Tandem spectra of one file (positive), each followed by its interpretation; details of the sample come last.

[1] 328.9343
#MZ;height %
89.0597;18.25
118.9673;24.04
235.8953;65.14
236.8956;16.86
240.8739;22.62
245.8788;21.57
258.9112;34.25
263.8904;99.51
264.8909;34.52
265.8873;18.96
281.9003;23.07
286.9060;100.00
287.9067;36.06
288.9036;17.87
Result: Reads as inorganic or metal-containing ion. Estimated probability 0.80. Eluted at 618 s.

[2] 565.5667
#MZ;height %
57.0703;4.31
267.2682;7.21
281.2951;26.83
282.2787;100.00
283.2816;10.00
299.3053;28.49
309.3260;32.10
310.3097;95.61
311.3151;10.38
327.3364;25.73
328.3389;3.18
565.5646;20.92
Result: Likely N-[2-(hexadecanoylamino)ethyl]octadecanamide, CCCCCCCCCCCCCCCCCC(=O)NCCNC(=O)CCCCCCCCCCCCCCC or a close isomer (C36H72N2O2, [M+H]+). Likely class: Fatty Acyls. Estimated probability 0.73. Eluted at 601 s.
Assigned peaks: 565.5646 C36H73N2O2+ precursor | 327.3364 C20H43N2O+ | 310.3097 C20H40NO+ | 309.3260 C20H41N2+ | 299.3053 C18H39N2O+ | 282.2787 C18H36NO+ | 281.2951 C18H37N2+ | 267.2682 C18H35O+ | 57.0703 C4H9+
Candidates for C36H72N2O2 [M+H]+, with the chance of each: N-[2-(hexadecanoylamino)ethyl]octadecanamide, CCCCCCCCCCCCCCCCCC(=O)NCCNC(=O)CCCCCCCCCCCCCCC (0.73) | something else (0.27)

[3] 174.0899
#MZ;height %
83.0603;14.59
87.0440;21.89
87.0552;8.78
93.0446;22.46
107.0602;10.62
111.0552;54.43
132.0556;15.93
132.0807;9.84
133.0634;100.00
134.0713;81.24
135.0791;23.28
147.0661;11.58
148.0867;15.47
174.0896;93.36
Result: Small ions: 134.0713 C7H8N3+, 132.0807 C9H10N+, 132.0556 C7H6N3+, 107.0602 C6H7N2+. Eluted at 622 s.

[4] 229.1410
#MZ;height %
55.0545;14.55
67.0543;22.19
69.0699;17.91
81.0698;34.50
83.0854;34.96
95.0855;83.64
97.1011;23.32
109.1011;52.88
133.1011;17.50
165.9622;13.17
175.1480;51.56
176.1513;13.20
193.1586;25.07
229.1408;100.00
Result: No annotation. Eluted at 608 s.

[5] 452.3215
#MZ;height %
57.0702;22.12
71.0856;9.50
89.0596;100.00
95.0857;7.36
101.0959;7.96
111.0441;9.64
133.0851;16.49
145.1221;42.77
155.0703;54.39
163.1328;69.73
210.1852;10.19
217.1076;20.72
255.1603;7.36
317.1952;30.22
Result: Likely Bis[2-(2-butoxyethoxy)ethyl] hexandioate, CCCCOCCOCCOC(=O)CCCCC(=O)OCCOCCOCCCC (C22H42O8, [M+NH4]+). Estimated probability 0.70. Eluted at 612 s.
Assigned peaks: 217.1076 C10H17O5+ | 210.1852 C13H24NO+ | 163.1328 C8H19O3+ (*OCCOCCOCCCC) | 155.0703 C8H11O3+ | 145.1221 C8H17O2+ (*CCOCCOCCCC) | 133.0851 C6H13O3+ | 111.0441 C6H7O2+ | 101.0959 C6H13O+ (*CCOCCCC) | 95.0857 C7H11+ | 89.0596 C4H9O2+ | 71.0856 C5H11+ | 57.0702 C4H9+ (*CCCC)
Candidates for C22H42O8 [M+NH4]+, with the chance of each: Bis[2-(2-butoxyethoxy)ethyl] hexandioate, CCCCOCCOCCOC(=O)CCCCC(=O)OCCOCCOCCCC (0.70) | something else (0.30)

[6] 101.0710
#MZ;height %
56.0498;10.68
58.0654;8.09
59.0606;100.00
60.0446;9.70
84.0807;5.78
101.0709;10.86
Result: C4H9N2O+; most likely C4H8N2O as [M+H]+. No structure assigned. Estimated probability 0.81. Eluted at 620 s.
Assigned peaks: 101.0709 C4H9N2O+ precursor | 60.0446 C2H6NO+ (loss of C2H3N) | 59.0606 C2H7N2+ (loss of C2H2O) | 58.0654 C3H8N+ (loss of HNCO) | 56.0498 C3H6N+ (loss of CH3NO)

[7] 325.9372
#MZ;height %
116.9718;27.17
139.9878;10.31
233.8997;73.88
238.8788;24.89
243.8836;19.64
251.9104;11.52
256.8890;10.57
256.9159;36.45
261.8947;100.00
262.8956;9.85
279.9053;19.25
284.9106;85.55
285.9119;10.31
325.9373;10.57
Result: Reads as inorganic or metal-containing ion. Estimated probability 0.80. Eluted at 620 s.

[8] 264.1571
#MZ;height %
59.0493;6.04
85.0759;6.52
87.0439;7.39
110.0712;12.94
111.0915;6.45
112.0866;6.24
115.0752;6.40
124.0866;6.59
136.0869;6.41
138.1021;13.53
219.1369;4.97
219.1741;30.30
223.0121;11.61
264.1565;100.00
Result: Small ions: 115.0752 C6H11O2+, 112.0866 C5H10N3+, 111.0915 C6H11N2+, 87.0439 C4H7O2+, 85.0759 C4H9N2+, 59.0493 C3H7O+. Eluted at 614 s.

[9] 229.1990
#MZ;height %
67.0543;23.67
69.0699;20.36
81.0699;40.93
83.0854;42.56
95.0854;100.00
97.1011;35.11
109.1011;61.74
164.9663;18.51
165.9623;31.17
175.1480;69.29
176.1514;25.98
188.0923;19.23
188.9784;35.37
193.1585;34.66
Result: Composition C13H26NO2+; not identified further. What was isolated is the M+1 isotope of that ion. Estimated probability 0.95. Eluted at 623 s.

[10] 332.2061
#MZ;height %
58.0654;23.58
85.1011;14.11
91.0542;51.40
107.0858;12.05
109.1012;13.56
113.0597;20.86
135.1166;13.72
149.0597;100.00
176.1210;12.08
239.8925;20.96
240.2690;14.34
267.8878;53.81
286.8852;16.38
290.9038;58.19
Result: Ion formula probably C16H30NO6+. This spectrum alone may not be enough to confirm it. Estimated probability 0.70. Eluted at 616 s.
Assigned peaks: 149.0597 C9H9O2+ (loss of C7H21NO4) | 135.1166 C10H15+ (loss of C6H15NO6) | 113.0597 C6H9O2+ | 109.1012 C8H13+ | 107.0858 C8H11+ | 91.0542 C7H7+ | 85.1011 C6H13+ | 58.0654 C3H8N+

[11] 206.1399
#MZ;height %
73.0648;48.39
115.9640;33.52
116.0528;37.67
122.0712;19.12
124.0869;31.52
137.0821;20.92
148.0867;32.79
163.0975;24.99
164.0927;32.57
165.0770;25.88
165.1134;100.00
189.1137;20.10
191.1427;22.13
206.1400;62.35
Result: Ion formula probably C10H16N5+. This scan alone may not settle the call. Estimated probability 0.86. Eluted at 604 s.
Assigned peaks: 206.1400 C10H16N5+ precursor | 189.1137 C10H13N4+ (loss of NH3) | 165.1134 C8H13N4+ (loss of C2H3N) | 164.0927 C7H10N5+ (loss of C3H6) | 163.0975 C8H11N4+ (loss of C2H5N) | 148.0867 C8H10N3+ (loss of C2H6N2) | 137.0821 C6H9N4+ (loss of C4H7N) | 124.0869 C6H10N3+ (loss of C4H6N2) | 122.0712 C6H8N3+ (loss of C4H8N2)

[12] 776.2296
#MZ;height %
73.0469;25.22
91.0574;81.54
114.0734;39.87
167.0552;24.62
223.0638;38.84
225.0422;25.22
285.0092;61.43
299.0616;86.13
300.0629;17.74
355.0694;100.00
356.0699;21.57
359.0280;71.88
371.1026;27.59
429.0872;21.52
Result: Reads as siloxane background ion. Estimated probability 0.95. Eluted at 598 s.

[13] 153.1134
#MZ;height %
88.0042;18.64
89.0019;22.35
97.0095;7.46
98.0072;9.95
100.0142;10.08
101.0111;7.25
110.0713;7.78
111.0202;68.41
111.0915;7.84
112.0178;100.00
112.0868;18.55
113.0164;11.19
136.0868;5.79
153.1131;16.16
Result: Composition C7H13N4+; not identified further. This scan alone may not settle the call. Some main peaks are unassigned, so the spectrum may be mixed. Eluted at 616 s.

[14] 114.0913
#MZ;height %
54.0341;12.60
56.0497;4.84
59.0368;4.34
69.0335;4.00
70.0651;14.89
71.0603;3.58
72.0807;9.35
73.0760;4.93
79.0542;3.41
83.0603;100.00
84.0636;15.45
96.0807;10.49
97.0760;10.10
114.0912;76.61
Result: Composition C6H12NO+; not identified further. Eluted at 609 s.

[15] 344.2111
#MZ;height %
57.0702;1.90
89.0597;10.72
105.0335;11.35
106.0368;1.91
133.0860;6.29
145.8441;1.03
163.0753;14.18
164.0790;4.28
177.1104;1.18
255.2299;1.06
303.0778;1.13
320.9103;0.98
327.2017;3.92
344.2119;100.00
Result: Small ions: 133.0860 C6H13O3+, 89.0597 C4H9O2+, 57.0702 C4H9+. Possible markers: 133.0860 (polyethylene glycol unit), 89.0597 (polyethylene glycol unit). Eluted at 601 s.

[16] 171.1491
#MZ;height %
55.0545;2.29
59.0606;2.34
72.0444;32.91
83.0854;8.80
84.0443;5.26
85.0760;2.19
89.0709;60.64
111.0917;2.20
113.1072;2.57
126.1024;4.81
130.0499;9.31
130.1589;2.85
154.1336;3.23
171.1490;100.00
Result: C9H19N2O+; most likely C9H18N2O as [M+H]+. No structure assigned. Estimated probability 0.90. Eluted at 607 s.
Assigned peaks: 171.1490 C9H19N2O+ precursor | 113.1072 C6H13N2+ (loss of C3H6O) | 89.0709 C3H9N2O+ (loss of C6H10) | 84.0443 C4H6NO+ (loss of C5H13N) | 83.0854 C6H11+ (loss of C3H8N2O) | 72.0444 C3H6NO+ (loss of C6H13N)
Candidates for C9H18N2O [M+H]+, with the chance of each: 3-Cyclohexyl-1,1-dimethylurea, CN(C)C(=O)NC1CCCCC1 (0.25) | something else (0.75)

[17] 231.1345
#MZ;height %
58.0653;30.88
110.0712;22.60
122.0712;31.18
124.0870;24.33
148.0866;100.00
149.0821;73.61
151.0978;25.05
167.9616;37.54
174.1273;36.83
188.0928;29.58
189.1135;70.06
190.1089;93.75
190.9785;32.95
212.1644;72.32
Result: Ion formula probably C11H15N6+. This ion alone may not settle the call. Estimated probability 0.61. Eluted at 606 s.
Assigned peaks: 190.1089 C9H12N5+ (loss of C2H3N) | 189.1135 C10H13N4+ (loss of CH2N2) | 188.0928 C9H10N5+ (loss of C2H5N) | 151.0978 C7H11N4+ (loss of C4H4N2) | 149.0821 C7H9N4+ (loss of C4H6N2) | 148.0866 C8H10N3+ (loss of C3H5N3) | 124.0870 C6H10N3+ (loss of C5H5N3) | 122.0712 C6H8N3+ (loss of C5H7N3) | 110.0712 C5H8N3+ (loss of C6H7N3) | 58.0653 C3H8N+ (loss of C8H7N5)

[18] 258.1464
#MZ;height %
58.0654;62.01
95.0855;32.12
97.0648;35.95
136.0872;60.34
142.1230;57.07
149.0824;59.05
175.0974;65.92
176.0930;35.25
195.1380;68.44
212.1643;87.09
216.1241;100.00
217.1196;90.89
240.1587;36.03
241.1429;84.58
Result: Ion formula probably C12H16N7+. This ion alone may not settle the call. Estimated probability 0.76. Eluted at 610 s.
Assigned peaks: 217.1196 C10H13N6+ (loss of C2H3N) | 216.1241 C11H14N5+ (loss of CH2N2) | 176.0930 C8H10N5+ (loss of C4H6N2) | 175.0974 C9H11N4+ (loss of C3H5N3) | 149.0824 C7H9N4+ (loss of C5H7N3) | 136.0872 C7H10N3+ (loss of C5H6N4) | 95.0855 C7H11+ (loss of C5H5N7) | 58.0654 C3H8N+

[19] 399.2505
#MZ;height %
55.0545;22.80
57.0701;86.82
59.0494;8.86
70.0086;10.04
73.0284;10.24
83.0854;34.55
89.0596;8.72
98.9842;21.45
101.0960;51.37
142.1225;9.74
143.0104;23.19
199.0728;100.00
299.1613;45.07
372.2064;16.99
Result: Likely Tri(butoxyethyl)phosphate, CCCCOCCOP(=O)(OCCOCCCC)OCCOCCCC (C18H39O7P, [M+H]+). Likely class: Organic phosphoric acids and derivatives. Estimated probability 0.79. Eluted at 612 s.
Assigned peaks: 299.1613 C12H28O6P+ (*OP(=O)(OCCOCCCC)OCCOCCCC) | 199.0728 C6H16O5P+ | 143.0104 C2H8O5P+ | 101.0960 C6H13O+ (*CCOCCCC) | 98.9842 H4O4P+ | 89.0596 C4H9O2+ | 83.0854 C6H11+ | 73.0284 C3H5O2+ | 59.0494 C3H7O+ | 57.0701 C4H9+ (*CCCC) | 55.0545 C4H7+
Candidates for C18H39O7P [M+H]+, with the chance of each: Tri(butoxyethyl)phosphate, CCCCOCCOP(=O)(OCCOCCCC)OCCOCCCC (0.79) | something else (0.21)

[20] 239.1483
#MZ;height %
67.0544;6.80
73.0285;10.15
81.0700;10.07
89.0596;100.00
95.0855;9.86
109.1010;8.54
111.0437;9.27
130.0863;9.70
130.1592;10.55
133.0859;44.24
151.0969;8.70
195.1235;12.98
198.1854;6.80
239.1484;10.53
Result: Likely pentaethylene glycol, OCCOCCOCCOCCOCCO (C10H22O6, [M+H]+). Estimated probability 0.83. Eluted at 607 s.
Assigned peaks: 239.1484 C10H23O6+ precursor | 195.1235 C8H19O5+ (loss of C2H4O) | 151.0969 C6H15O4+ (*OCCOCCOCCO) | 133.0859 C6H13O3+ (*CCOCCOCCO) | 111.0437 C6H7O2+ (loss of C4H16O4) | 109.1010 C8H13+ (loss of C2H10O6) | 95.0855 C7H11+ (loss of C3H12O6) | 89.0596 C4H9O2+ (*CCOCCO) | 81.0700 C6H9+ (loss of C4H14O6) | 73.0285 C3H5O2+ (loss of C7H18O4) | 67.0544 C5H7+ (loss of C5H16O6)
Candidates for C10H22O6 [M+H]+, with the chance of each: pentaethylene glycol, OCCOCCOCCOCCOCCO (0.83) | something else (0.17)

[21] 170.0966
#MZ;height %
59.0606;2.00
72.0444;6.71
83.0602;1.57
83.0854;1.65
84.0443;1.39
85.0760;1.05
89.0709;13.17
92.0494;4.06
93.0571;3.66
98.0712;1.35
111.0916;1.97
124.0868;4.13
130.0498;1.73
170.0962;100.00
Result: Ion formula probably C12H12N+. May be an in-source fragment. Eluted at 610 s.

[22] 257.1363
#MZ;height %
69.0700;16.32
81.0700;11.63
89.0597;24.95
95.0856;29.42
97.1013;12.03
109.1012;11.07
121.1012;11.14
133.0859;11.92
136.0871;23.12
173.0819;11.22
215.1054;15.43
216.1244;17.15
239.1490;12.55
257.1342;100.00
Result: Small ions: 133.0859 C6H13O3+, 121.1012 C9H13+, 97.1013 C7H13+, 95.0856 C7H11+, 89.0597 C4H9O2+, 81.0700 C6H9+, 69.0700 C5H9+. Possible markers: 133.0859 (polyethylene glycol unit), 89.0597 (polyethylene glycol unit). Eluted at 613 s.

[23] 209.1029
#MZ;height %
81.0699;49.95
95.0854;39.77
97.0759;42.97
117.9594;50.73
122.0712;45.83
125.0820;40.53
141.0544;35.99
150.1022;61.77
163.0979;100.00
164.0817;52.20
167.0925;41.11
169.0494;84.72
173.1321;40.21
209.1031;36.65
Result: Ion formula probably C9H13N4O2+. This scan alone may not settle the call. Estimated probability 0.76. Eluted at 607 s.
Assigned peaks: 209.1031 C9H13N4O2+ precursor | 167.0925 C7H11N4O+ (loss of C2H2O) | 164.0817 C8H10N3O+ (loss of CH3NO) | 163.0979 C8H11N4+ (loss of CH2O2) | 150.1022 C8H12N3+ (loss of CHNO2) | 125.0820 C5H9N4+ (loss of C4H4O2) | 122.0712 C6H8N3+ (loss of C3H5NO2) | 97.0759 C5H9N2+ (loss of C4H4N2O2) | 95.0854 C7H11+ (loss of C2H2N4O2) | 81.0699 C6H9+ (loss of C3H4N4O2)

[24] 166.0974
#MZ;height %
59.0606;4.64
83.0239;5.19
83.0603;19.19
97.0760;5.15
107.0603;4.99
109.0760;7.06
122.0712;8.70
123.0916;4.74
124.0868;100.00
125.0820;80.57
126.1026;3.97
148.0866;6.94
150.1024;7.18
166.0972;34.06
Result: C8H12N3O+; most likely C8H11N3O as [M+H]+. No structure assigned. Estimated probability 0.87. Eluted at 609 s.
Assigned peaks: 166.0972 C8H12N3O+ precursor | 148.0866 C8H10N3+ (loss of H2O) | 124.0868 C6H10N3+ (loss of C2H2O) | 123.0916 C7H11N2+ (loss of HNCO) | 122.0712 C6H8N3+ (loss of C2H4O) | 109.0760 C6H9N2+ (loss of C2H3NO) | 107.0603 C6H7N2+ (loss of C2H5NO) | 97.0760 C5H9N2+ (loss of C3H3NO) | 83.0603 C4H7N2+ (loss of C4H5NO) | 83.0239 C3H3N2O+ (loss of C5H9N) | 59.0606 C2H7N2+ (loss of C6H5NO)
Candidates for C8H11N3O [M+H]+, with the chance of each: N-(2,5-dimethylpyrimidin-4-yl)acetamide, CC(=O)Nc1nc(C)ncc1C (in silico) (0.09) | CC(=O)Nc1cnc(C)nc1C (in silico) (0.04) | CC(=O)Nc1nc(C)cnc1C (in silico) (0.04) | something else (0.83)

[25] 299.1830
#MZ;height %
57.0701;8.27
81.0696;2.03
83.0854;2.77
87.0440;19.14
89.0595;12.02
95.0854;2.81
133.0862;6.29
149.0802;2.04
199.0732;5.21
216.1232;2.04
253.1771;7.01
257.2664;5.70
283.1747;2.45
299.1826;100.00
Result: C14H28NaO5+; most likely C14H28O5 as [M+Na]+. No structure assigned. This ion alone may not settle the call. Estimated probability 0.84. Eluted at 621 s.
Assigned peaks: 299.1826 C14H28NaO5+ precursor | 253.1771 C13H26NaO3+ (loss of CH2O2) | 149.0802 C6H13O4+ (loss of C8H15NaO) | 133.0862 C6H13O3+ (loss of C8H15NaO2) | 95.0854 C7H11+ | 89.0595 C4H9O2+ | 87.0440 C4H7O2+ | 83.0854 C6H11+ | 81.0696 C6H9+ | 57.0701 C4H9+

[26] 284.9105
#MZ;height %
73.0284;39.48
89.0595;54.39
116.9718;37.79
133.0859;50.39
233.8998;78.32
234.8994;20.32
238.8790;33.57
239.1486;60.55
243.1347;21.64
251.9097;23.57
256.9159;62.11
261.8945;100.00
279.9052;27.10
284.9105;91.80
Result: Reads as inorganic or metal-containing ion. Estimated probability 0.80. Eluted at 613 s.

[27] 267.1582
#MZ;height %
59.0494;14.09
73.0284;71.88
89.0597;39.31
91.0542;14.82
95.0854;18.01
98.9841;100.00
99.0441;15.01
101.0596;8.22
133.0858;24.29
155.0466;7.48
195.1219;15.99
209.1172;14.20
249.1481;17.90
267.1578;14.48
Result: Mass differences fit H2O to 249.1481. Small ions: 133.0858 C6H13O3+, 101.0596 C5H9O2+, 99.0441 C5H7O2+, 95.0854 C7H11+, 91.0542 C7H7+, 89.0597 C4H9O2+, 73.0284 C3H5O2+, 59.0494 C3H7O+. Possible markers: 133.0858 (polyethylene glycol unit), 89.0597 (polyethylene glycol unit). Eluted at 608 s.

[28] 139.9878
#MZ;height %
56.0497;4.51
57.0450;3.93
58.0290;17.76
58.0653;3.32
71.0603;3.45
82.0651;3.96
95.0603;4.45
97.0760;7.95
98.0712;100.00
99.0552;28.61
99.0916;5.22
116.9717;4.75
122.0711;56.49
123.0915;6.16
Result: No confident match or formula. Eluted at 622 s.

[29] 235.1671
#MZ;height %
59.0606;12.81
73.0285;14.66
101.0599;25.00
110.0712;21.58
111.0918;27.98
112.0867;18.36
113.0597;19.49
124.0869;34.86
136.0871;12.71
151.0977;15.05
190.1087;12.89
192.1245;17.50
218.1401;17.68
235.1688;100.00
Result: Mass differences fit NH3 to 218.1401, C2H7N to 190.1087. Small ions: 151.0977 C7H11N4+, 124.0869 C6H10N3+, 113.0597 C6H9O2+, 112.0867 C5H10N3+, 110.0712 C5H8N3+, 101.0599 C5H9O2+, 73.0285 C3H5O2+, 59.0606 C2H7N2+. Possible markers: 110.0712 (histidine immonium). Eluted at 610 s.

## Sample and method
Mass spectrometer: Q Exactive
Preparation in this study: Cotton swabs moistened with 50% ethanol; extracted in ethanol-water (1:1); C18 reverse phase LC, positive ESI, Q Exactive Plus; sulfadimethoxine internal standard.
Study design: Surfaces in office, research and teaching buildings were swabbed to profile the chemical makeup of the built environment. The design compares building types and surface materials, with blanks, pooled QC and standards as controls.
Run type: standard
Method: C18 positive ESI Q Exactive Plus
Dataset: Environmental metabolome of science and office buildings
Tags: built environment
Repository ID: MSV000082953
